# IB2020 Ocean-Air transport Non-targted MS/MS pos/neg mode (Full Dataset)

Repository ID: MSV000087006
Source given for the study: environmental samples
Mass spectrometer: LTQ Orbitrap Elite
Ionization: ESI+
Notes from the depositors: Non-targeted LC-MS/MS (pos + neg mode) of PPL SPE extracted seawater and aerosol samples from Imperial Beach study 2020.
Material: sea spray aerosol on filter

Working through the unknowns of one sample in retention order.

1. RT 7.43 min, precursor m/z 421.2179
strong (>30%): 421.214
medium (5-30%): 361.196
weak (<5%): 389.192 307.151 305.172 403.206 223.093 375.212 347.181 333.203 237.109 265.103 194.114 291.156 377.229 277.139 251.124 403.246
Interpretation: Ranked ion formulas (unconfirmed): C21H34NaO7+, score 0.44. Neutral losses: CH4O to 389.192, CO2 to 377.229, CH2O2 to 375.212, C2H4O2 to 361.196.

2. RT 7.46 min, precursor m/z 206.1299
strong (>30%): 206.129 [C10H21ClNO+ precursor]
medium (5-30%): 153.127 135.116 170.153 [C10H20NO+ (HCl lost)] 111.116 [C8H15+ (C2H6ClNO lost)] 69.069 [C5H9+]
weak (<5%): 100.075 [C5H10NO+] 107.084 [C8H11+ (C2H10ClNO lost)] 114.090 [C6H12NO+ (C4H9Cl lost)] 97.064 [C6H9O+] 111.080 [C7H11O+ (C3H10ClN lost)] 95.085 [C7H11+] 109.101 [C8H13+ (C2H8ClNO lost)] 81.070 [C6H9+] 93.070 [C7H9+] 160.121 146.105 188.115
Interpretation: Best ion formula, uncertain: C10H21ClNO+.

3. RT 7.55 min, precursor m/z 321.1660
strong (>30%): 321.166 [C16H26NaO5+ precursor]
medium (5-30%): 263.161 [C14H24NaO3+ (C2H2O2 lost)] 303.194
weak (<5%): 195.062 [C8H12NaO4+] 275.163 261.145 [C14H22NaO3+ (C2H4O2 lost)] 303.158 247.130 [C13H20NaO3+ (C3H6O2 lost)] 261.184 285.184 151.074 [C9H11O2+] 95.085 [C7H11+] 289.141 [C15H22NaO4+ (CH4O lost)] 187.111 [C13H15O+] 109.101 [C8H13+] 219.137 [C14H19O2+] 275.199 137.096 [C9H13O+]
Interpretation: Likely formula C16H26O5 ([M+Na]+, ion C16H26NaO5+).

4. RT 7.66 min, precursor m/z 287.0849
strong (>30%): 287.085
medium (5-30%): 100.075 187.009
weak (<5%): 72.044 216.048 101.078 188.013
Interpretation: Low-mass fragments fit 100.075 C5H10NO+, 72.044 C3H6NO+.

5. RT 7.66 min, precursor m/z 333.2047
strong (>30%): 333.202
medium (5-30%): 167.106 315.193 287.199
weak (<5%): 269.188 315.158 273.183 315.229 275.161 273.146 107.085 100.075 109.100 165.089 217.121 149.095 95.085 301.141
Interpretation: Possibly a dimer of the ion at 167.106. Neutral losses: H2O to 315.193, CH2O2 to 287.199, C2H4O2 to 273.183, CH2O2 + H2O to 269.188. Low-mass fragments fit 109.100 C8H13+, 107.085 C8H11+, 100.075 C5H10NO+, 95.085 C7H11+.

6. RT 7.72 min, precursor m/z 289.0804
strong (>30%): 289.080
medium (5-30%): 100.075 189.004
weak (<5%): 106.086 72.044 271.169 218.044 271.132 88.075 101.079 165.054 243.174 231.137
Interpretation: Ranked ion formulas (unconfirmed): C14H13N2O5+, score 0.58. If right, neutral C14H12N2O5, [M+H]+. Under C14H13N2O5+: assigned ions: 218.044 C11H8NO4+, 72.044 C3H6NO+.

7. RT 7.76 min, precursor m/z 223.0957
strong (>30%): 223.093 [C12H15O4+ precursor] 205.121 217.064 205.158 177.127 163.111
medium (5-30%): 149.095 [C10H13O+ (C2H2O3 lost)] 149.023 [C8H5O3+ (C4H10O lost)] 163.147 203.049 123.080 [C8H11O+] 165.127 187.148 181.121 107.085 [C8H11+] 121.100 [C9H13+] 159.116 135.116 [C10H15+ (C2O4 lost)]
Interpretation: Likely formula C12H14O4 ([M+H]+, ion C12H15O4+).

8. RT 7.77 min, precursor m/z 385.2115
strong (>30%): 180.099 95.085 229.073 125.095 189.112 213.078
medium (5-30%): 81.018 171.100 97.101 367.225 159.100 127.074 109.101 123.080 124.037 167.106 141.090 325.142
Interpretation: Low-mass fragments fit 141.090 C8H13O2+, 125.095 C8H13O+, 123.080 C8H11O+, 109.101 C8H13+, 97.101 C7H13+, 95.085 C7H11+.
